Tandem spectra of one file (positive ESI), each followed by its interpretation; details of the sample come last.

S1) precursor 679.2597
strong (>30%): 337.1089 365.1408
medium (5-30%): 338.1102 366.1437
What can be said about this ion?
Tentative formulas, best first: C33H43O15+ 0.47; C31H44NaO15+ 0.13. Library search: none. tR 557 s.

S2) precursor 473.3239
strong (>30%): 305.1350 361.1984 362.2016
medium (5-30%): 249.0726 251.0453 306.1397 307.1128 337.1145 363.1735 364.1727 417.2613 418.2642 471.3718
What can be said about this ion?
Neutral losses: C4H8 to 417.2613. Tentative formulas, best first: C24H45N2O7+ 0.10. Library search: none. tR 557 s.

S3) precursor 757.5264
strong (>30%): 757.5262 [C42H75N2NaO6P+ precursor]
weak (<5%): 117.0930 [C6H13O2+] 157.1089 175.1354 186.1259 389.2552 445.2347 447.2961 505.3432 563.3775 621.4266 679.4686 737.5099 755.4544
Annotation?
Tentative composition C42H75N2NaO6P+. Another ion of the same compound would help confirm this. tR 560 s.

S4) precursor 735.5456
strong (>30%): 87.0450 [C4H7O2+] 99.0830 108.0871 115.0773 [C6H11O2+] 117.0931 [C6H13O2+] 157.1238 [C9H17O2+] 175.1357 233.1780
medium (5-30%): 118.0966 137.1069 [C8H13N2+] 166.1301 291.2143 309.2306 367.2758
Annotation?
Tentative composition C42H76N2O6P+. A better scan would help confirm this. tR 561 s.

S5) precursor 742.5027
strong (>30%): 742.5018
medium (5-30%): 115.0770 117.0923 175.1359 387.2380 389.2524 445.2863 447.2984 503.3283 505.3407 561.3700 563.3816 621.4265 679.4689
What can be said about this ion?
Tentative formulas, best first: C40H73NO9P+ 0.32. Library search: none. tR 569 s.

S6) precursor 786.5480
strong (>30%): 786.5466 [C44H78NNaO7P+ precursor]
weak (<5%): 117.0914 [C6H13O2+] 157.1029 [C12H13+] 157.1243 [C9H17O2+] 175.1367 186.1266 233.1811 389.2512 447.2945 505.3435 563.3800 621.4282 679.4740 737.5020
Annotation?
A weak lead: PC O-36:6, C44H78NO7P, [M+Na]+. Another ion of the same compound would help confirm this. tR 572 s.

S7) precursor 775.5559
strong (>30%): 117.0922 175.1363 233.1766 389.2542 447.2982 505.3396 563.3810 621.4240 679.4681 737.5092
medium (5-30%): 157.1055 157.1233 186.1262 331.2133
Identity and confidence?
No formula scored well. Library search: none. tR 573 s.

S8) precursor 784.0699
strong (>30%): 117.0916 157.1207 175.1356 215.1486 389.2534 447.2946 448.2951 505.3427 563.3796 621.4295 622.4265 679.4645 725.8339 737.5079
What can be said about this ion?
No formula scored well. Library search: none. tR 575 s.

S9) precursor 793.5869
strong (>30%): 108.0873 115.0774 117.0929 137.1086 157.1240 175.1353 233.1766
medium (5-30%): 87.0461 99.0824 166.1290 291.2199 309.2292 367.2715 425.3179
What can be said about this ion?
Fragments with one fitting formula: 137.1086 C8H13N2+, 117.0929 C6H13O2+, 115.0774 C6H11O2+, 99.0824 C6H11O+, 87.0461 C4H7O2+. No formula scored well. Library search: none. tR 585 s.

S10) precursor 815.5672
strong (>30%): 815.5669 [C46H81NaO8P+ precursor]
weak (<5%): 117.0926 [C6H13O2+] 157.1054 175.1348 [C9H19O3+] 186.1264 233.1794 389.2570 447.2957 505.3437 563.3826 621.4258 679.4694 737.5052 [C40H75NaO8P+ loss of C6H6] 795.5577
What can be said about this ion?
Tentative composition C46H81NaO8P+. Another ion of the same compound would help confirm this. tR 589 s.

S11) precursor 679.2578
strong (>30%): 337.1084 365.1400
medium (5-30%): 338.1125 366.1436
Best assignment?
Tentative formulas, best first: C31H44NaO15+ 0.10. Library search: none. tR 590 s.

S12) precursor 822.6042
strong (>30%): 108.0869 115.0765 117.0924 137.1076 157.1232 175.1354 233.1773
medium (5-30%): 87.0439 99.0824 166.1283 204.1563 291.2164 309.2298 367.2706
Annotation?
Fragments with one fitting formula: 99.0824 C6H11O+, 87.0439 C4H7O2+. No formula scored well. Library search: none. tR 600 s.

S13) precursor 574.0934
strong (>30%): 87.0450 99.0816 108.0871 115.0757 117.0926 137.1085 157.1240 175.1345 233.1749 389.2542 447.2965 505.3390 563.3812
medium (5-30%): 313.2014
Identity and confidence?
Fragments with one fitting formula: 137.1085 C8H13N2+, 87.0450 C4H7O2+. No formula scored well. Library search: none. tR 611 s.

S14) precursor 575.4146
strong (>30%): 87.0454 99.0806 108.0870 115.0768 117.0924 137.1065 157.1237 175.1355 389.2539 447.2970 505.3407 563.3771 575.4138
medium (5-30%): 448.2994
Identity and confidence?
Fragments with one fitting formula: 87.0454 C4H7O2+. No formula scored well. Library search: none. tR 613 s.

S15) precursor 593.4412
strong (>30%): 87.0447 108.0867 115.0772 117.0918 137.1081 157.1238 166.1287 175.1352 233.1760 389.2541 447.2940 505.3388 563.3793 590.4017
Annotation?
Fragments with one fitting formula: 137.1081 C8H13N2+, 115.0772 C6H11O2+, 87.0447 C4H7O2+. No formula scored well. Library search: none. tR 623 s.

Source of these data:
Source: Homo sapiens
MS platform: maXis
Study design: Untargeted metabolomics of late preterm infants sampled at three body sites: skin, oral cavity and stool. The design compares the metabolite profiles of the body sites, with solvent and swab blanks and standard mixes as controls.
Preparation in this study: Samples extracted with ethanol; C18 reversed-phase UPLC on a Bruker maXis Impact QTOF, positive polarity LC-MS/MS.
Clinical group: healthy late preterm infant
Method: C18 RP-UPLC maXis Impact positive mode
Material: skin swab
Keywords: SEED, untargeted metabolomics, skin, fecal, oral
